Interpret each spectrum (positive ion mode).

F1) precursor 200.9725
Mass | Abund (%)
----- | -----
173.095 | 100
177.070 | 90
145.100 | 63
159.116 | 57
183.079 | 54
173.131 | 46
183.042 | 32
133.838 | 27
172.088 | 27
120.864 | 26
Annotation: Likely inorganic or metal-containing ion. A better scan would help confirm this. RT 15.1 min.

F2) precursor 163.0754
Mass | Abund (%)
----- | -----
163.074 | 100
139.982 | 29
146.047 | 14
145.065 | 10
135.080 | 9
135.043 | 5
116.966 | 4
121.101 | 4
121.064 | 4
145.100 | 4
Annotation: Ion formula probably C10H11O2+. This spectrum alone may not be enough to confirm it. RT 15.1 min.

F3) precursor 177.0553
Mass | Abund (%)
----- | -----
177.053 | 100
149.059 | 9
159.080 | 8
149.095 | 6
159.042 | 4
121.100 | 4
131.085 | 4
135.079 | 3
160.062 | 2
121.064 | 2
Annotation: Precursor loses CO to 149.059. No confident formula. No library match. RT 15.9 min.

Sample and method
Source given for the study: environmental samples
Acquired on: LTQ Orbitrap Elite
Sample metadata: material: sea spray aerosol on filter
Dataset: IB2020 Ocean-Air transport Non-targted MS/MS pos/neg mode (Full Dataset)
